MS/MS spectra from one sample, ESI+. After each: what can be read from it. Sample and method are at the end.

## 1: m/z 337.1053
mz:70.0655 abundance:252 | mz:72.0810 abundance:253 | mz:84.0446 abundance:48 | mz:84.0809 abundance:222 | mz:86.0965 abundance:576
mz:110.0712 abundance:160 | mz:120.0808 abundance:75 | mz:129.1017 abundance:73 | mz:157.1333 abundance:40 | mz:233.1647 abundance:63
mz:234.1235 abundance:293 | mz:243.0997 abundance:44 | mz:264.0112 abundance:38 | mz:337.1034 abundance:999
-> Low-mass fragments fit 120.0808 C8H10N+, 86.0965 C5H12N+, 84.0809 C5H10N+, 84.0446 C4H6NO+, 72.0810 C4H10N+, 70.0655 C4H8N+. Retention 104 s.

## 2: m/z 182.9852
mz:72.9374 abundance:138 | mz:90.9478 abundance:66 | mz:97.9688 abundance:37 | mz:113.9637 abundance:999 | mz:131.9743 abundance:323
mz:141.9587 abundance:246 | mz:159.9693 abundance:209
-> Likely inorganic or metal-containing ion. Estimated probability 0.80. Retention 91 s.

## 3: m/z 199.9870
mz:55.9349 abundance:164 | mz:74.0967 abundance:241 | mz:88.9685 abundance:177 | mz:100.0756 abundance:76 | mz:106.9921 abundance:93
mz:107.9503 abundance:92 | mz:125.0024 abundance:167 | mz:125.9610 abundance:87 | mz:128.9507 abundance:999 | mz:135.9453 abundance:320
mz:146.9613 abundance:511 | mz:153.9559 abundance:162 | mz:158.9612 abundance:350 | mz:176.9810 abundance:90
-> Likely inorganic or metal-containing ion. Estimated probability 0.80. Retention 89 s.

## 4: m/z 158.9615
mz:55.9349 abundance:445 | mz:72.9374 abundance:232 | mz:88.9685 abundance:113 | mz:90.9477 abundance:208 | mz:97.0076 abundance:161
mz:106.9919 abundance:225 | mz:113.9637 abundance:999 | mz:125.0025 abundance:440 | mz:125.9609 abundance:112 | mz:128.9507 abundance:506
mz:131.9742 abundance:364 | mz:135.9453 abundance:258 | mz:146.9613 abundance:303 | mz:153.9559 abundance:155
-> Likely inorganic or metal-containing ion. Estimated probability 0.80. Retention 71 s.

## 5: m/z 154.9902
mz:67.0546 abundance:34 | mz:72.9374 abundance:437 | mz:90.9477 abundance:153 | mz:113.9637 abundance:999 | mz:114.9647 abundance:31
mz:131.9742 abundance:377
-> Likely inorganic or metal-containing ion. Estimated probability 0.80. Retention 61 s.

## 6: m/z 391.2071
mz:57.0704 abundance:85 annotation:C4H9+ | mz:71.0858 abundance:144 annotation:C5H11+ | mz:86.0966 abundance:72 annotation:C5H12N+ | mz:116.0707 abundance:132 annotation:C5H10NO2+ | mz:149.0233 abundance:999 annotation:C8H5O3+
mz:150.0266 abundance:84 | mz:164.1069 abundance:89 annotation:C10H14NO+ | mz:167.0342 abundance:98 annotation:C8H7O4+ | mz:229.1543 abundance:71 annotation:C11H21N2O3+ | mz:230.1384 abundance:233 annotation:C11H20NO4+
mz:307.1643 abundance:311 annotation:C16H23N2O4+ loss of CH8O4 | mz:308.1678 abundance:58 | mz:355.1863 abundance:322 annotation:C17H27N2O6+ loss of 2 H2O | mz:373.1951 abundance:73 annotation:C17H29N2O7+ loss of H2O
-> Ion C17H31N2O8+, likely [M+H]+ of C17H30N2O8; structure open. Class: Carboxylic acids and derivatives. A better scan would help confirm this. Estimated probability 0.89. Retention 78 s.
Chance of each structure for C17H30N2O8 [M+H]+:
CC(C)CC(NCC(=O)C(O)C(O)C(O)CO)C(=O)N1CCCC1C(=O)O (in silico): 0.12
other: 0.88

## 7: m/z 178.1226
mz:58.0656 abundance:207 annotation:C3H8N+ dimethyliminium | mz:59.0734 abundance:19 | mz:91.0543 abundance:115 annotation:C7H7+ loss of C4H9NO | mz:119.0492 abundance:475 annotation:C8H7O+ (piece *CC(=O)c1ccccc1) | mz:120.0525 abundance:44
mz:128.9507 abundance:39 | mz:135.9454 abundance:17 | mz:146.9615 abundance:24 | mz:178.1227 abundance:999 annotation:C11H16NO+ precursor
-> Likely trimethyl(phenacyl)azanium, C[N+](C)(C)CC(=O)c1ccccc1 (C11H16NO, [M]+). A better scan would help confirm this. Estimated probability 0.72. Retention 101 s.
Chance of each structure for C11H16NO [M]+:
trimethyl(phenacyl)azanium, C[N+](C)(C)CC(=O)c1ccccc1: 0.72
other: 0.28

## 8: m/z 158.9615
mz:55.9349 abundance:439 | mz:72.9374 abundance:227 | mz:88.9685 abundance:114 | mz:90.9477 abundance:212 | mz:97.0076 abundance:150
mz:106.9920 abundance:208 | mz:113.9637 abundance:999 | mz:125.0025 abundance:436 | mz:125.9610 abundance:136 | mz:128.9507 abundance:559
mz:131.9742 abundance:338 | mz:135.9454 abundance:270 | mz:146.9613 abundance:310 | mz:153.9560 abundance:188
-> Likely inorganic or metal-containing ion. Estimated probability 0.80. Retention 60 s.

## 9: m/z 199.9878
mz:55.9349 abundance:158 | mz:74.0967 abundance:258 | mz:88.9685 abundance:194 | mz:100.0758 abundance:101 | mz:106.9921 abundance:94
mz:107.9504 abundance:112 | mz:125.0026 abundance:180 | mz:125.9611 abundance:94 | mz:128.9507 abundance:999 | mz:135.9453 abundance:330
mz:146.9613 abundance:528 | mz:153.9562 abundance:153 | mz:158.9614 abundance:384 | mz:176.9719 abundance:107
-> Likely inorganic or metal-containing ion. Estimated probability 0.80. Retention 100 s.

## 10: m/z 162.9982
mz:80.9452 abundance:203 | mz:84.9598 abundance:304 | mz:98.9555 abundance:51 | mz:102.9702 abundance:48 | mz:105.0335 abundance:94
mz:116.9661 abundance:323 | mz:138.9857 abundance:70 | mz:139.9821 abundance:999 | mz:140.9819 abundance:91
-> Likely inorganic or metal-containing ion. A better scan would help confirm this. Estimated probability 0.78. Retention 62 s.

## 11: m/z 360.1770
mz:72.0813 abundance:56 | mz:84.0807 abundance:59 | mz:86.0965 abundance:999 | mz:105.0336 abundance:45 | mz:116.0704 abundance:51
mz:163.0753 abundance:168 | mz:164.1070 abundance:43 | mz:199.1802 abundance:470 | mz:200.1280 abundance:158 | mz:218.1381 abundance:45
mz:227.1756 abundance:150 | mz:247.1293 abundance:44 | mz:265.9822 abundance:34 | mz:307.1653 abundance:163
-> Low-mass fragments fit 116.0704 C5H10NO2+, 86.0965 C5H12N+, 84.0807 C5H10N+, 72.0813 C4H10N+. Candidate ion formulas, none certain: C15H26N3O7+, score 0.33. Retention 65 s.

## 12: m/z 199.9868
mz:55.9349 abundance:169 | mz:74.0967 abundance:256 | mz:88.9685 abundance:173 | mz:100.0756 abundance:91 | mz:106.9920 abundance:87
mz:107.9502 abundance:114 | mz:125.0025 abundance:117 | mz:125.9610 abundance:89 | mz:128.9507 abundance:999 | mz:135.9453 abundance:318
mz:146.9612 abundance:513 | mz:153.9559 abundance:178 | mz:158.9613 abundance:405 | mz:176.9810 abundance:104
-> Likely inorganic or metal-containing ion. Estimated probability 0.80. Retention 78 s.

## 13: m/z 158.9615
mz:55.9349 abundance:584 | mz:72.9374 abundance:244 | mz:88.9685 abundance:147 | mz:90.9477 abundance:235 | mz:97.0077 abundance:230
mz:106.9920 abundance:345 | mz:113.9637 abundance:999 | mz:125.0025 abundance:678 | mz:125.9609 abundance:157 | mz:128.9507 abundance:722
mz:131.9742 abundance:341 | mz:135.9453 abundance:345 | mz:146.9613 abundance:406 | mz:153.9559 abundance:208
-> Likely inorganic or metal-containing ion. Estimated probability 0.80. Retention 92 s.

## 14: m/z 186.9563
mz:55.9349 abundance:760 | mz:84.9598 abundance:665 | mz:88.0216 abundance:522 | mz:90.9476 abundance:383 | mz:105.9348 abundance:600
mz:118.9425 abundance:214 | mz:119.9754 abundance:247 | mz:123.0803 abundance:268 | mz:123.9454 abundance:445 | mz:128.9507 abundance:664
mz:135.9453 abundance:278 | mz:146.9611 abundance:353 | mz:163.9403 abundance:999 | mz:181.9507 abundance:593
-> Likely inorganic or metal-containing ion. Estimated probability 0.80. Retention 92 s.

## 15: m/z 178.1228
mz:58.0656 abundance:203 annotation:C3H8N+ dimethyliminium | mz:59.0734 abundance:16 | mz:91.0543 abundance:102 annotation:C7H7+ loss of C4H9NO | mz:119.0492 abundance:449 annotation:C8H7O+ (piece *CC(=O)c1ccccc1) | mz:120.0526 abundance:43
mz:128.9507 abundance:44 | mz:135.9454 abundance:18 | mz:146.9613 abundance:20 | mz:178.1226 abundance:999 annotation:C11H16NO+ precursor
-> Likely trimethyl(phenacyl)azanium, C[N+](C)(C)CC(=O)c1ccccc1 (C11H16NO, [M]+). A better scan would help confirm this. Estimated probability 0.72. Retention 90 s.
Chance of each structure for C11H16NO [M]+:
trimethyl(phenacyl)azanium, C[N+](C)(C)CC(=O)c1ccccc1: 0.72
other: 0.28

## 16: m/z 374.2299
mz:72.0811 abundance:80 annotation:C4H10N+ | mz:86.0965 abundance:999 annotation:C5H12N+ | mz:148.0604 abundance:44 annotation:C5H10NO4+ | mz:199.1806 abundance:455 annotation:C11H23N2O+ | mz:227.1749 abundance:176 annotation:C12H23N2O2+
mz:261.1444 abundance:46 annotation:C11H21N2O5+
-> [M+H]+ of C17H31N3O6; a weak lead is Ile-Ile-Glu, CCC(C)C(N)C(=O)NC(C(=O)NC(CCC(=O)O)C(=O)O)C(C)CC or something close to it. Estimated probability 0.51. Retention 72 s.
Chance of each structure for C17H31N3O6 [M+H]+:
Ile-Ile-Glu, CCC(C)C(N)C(=O)NC(C(=O)NC(CCC(=O)O)C(=O)O)C(C)CC: 0.16
Leu-Leu-Glu, CC(C)CC(N)C(=O)NC(CC(C)C)C(=O)NC(CCC(=O)O)C(=O)O: 0.10
Ile-Leu-Glu, CCC(C)C(N)C(=O)NC(CC(C)C)C(=O)NC(CCC(=O)O)C(=O)O: 0.07
Leu-Ile-Glu, CCC(C)C(NC(=O)C(N)CC(C)C)C(=O)NC(CCC(=O)O)C(=O)O: 0.05
other: 0.62

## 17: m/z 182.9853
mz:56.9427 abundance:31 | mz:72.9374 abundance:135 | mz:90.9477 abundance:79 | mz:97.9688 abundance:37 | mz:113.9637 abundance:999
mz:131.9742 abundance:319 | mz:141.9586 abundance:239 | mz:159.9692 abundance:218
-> Likely inorganic or metal-containing ion. Estimated probability 0.80. Retention 60 s.

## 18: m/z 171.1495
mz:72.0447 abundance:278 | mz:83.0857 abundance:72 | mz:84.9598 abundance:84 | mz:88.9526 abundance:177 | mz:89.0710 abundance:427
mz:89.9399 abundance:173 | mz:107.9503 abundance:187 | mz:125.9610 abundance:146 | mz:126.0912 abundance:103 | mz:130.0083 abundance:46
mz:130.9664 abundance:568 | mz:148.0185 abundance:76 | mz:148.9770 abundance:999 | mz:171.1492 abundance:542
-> Ion formula probably C9H19N2O+. Some main peaks are unassigned, so the spectrum may be mixed. Retention 91 s.

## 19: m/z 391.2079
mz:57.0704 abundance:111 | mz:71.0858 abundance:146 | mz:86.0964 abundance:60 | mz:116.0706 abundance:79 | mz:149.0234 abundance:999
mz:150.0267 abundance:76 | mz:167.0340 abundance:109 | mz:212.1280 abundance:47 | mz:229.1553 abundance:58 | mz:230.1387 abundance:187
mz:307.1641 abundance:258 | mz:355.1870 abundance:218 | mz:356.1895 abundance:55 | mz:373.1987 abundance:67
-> Neutral losses: 2 H2O to 355.1870. Low-mass fragments fit 116.0706 C5H10NO2+, 86.0964 C5H12N+, 71.0858 C5H11+, 57.0704 C4H9+. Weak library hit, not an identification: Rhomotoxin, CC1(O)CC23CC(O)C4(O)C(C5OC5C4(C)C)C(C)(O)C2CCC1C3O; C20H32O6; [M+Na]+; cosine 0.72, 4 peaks. Retention 68 s.

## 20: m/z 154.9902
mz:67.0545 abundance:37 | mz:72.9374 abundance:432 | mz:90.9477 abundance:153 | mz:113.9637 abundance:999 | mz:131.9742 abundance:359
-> Likely inorganic or metal-containing ion. Estimated probability 0.80. Retention 81 s.

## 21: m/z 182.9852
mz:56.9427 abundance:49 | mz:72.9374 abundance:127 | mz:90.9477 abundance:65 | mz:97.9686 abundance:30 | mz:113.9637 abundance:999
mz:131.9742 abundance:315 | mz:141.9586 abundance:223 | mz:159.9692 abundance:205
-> Likely inorganic or metal-containing ion. Estimated probability 0.80. Retention 102 s.

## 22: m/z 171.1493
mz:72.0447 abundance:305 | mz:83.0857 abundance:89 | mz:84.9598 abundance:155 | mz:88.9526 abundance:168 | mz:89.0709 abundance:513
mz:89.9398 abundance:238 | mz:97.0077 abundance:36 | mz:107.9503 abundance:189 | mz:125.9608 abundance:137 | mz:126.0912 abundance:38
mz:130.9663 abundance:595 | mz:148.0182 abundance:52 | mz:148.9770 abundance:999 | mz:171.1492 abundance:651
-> Ion formula probably C9H19N2O+. Some main peaks are unassigned, so the spectrum may be mixed. Retention 70 s.

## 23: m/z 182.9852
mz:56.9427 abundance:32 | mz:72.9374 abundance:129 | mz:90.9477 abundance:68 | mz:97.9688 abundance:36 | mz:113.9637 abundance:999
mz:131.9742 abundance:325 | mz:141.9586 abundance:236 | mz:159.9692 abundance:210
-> Likely inorganic or metal-containing ion. Estimated probability 0.80. Retention 70 s.

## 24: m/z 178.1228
mz:55.9349 abundance:17 | mz:58.0656 abundance:204 annotation:C3H8N+ dimethyliminium | mz:59.0734 abundance:17 | mz:91.0542 abundance:104 annotation:C7H7+ loss of C4H9NO | mz:119.0491 abundance:473 annotation:C8H7O+ (piece *CC(=O)c1ccccc1)
mz:120.0524 abundance:45 | mz:128.9507 abundance:57 | mz:135.9454 abundance:27 | mz:146.9614 abundance:30 | mz:155.9748 abundance:17
mz:178.1226 abundance:999 annotation:C11H16NO+ precursor
-> Likely trimethyl(phenacyl)azanium, C[N+](C)(C)CC(=O)c1ccccc1 (C11H16NO, [M]+). A better scan would help confirm this. Estimated probability 0.72. Retention 80 s.
Chance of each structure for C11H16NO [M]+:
trimethyl(phenacyl)azanium, C[N+](C)(C)CC(=O)c1ccccc1: 0.72
other: 0.28

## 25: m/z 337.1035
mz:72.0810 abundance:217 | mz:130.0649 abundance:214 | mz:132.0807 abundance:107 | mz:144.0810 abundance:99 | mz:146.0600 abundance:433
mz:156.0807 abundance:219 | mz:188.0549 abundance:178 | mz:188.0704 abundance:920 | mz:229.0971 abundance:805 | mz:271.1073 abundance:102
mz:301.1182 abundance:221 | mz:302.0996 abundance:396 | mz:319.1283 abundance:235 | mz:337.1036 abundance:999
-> Ion formula probably C18H18NaO5+. This ion alone may not settle the call. Some main peaks are unassigned, so the spectrum may be mixed. Retention 73 s.

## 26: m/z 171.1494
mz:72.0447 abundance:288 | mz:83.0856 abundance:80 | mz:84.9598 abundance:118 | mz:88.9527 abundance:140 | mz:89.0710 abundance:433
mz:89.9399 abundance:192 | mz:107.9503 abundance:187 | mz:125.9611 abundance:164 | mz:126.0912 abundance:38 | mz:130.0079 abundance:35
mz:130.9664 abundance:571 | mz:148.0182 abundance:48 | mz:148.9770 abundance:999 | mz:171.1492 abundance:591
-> Ion formula probably C9H19N2O+. Some main peaks are unassigned, so the spectrum may be mixed. Retention 80 s.

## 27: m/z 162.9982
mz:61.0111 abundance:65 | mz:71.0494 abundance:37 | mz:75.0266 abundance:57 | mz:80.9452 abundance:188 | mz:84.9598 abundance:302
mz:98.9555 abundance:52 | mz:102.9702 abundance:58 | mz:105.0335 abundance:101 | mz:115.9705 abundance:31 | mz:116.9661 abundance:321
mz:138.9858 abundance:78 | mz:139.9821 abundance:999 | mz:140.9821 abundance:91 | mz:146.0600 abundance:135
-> Likely inorganic or metal-containing ion. A better scan would help confirm this. Estimated probability 0.78. Retention 82 s.

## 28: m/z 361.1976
mz:86.0966 abundance:180 annotation:C5H12N+ | mz:116.0709 abundance:193 annotation:C5H10NO2+ | mz:164.1068 abundance:335 annotation:C10H14NO+ | mz:182.1178 abundance:55 annotation:C10H16NO2+ | mz:200.1279 abundance:999 annotation:C10H18NO3+
mz:201.1317 abundance:134 | mz:203.1025 abundance:52 annotation:C8H15N2O4+ | mz:210.1127 abundance:84 annotation:C11H16NO3+ | mz:218.1391 abundance:180 annotation:C10H20NO4+ | mz:231.0972 abundance:56 annotation:C9H15N2O5+
mz:307.1652 abundance:583 annotation:C16H23N2O4+ loss of 3 H2O | mz:308.1678 abundance:129 | mz:325.1760 abundance:407 annotation:C16H25N2O5+ loss of 2 H2O | mz:343.1867 abundance:175 annotation:C16H27N2O6+ loss of H2O
-> Ion C16H29N2O7+, likely [M+H]+ of C16H28N2O7; structure open. Estimated probability 0.78. Retention 78 s.

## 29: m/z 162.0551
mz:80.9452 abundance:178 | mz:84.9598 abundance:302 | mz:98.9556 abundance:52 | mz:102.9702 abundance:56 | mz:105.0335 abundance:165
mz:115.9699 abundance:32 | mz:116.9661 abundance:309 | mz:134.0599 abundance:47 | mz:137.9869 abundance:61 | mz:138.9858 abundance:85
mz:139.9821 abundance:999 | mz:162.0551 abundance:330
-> Ion formula probably C9H8NO2+. May be an in-source fragment. Some main peaks are unassigned, so the spectrum may be mixed. Retention 91 s.

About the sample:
Organism: Mus musculus
MS platform: Q Exactive
Study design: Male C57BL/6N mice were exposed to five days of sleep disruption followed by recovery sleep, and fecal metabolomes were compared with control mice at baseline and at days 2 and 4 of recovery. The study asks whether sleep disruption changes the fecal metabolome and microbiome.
Strain: C57BL/6N
Material: feces
Method: C18 UHPLC, Q Exactive, positive mode
Data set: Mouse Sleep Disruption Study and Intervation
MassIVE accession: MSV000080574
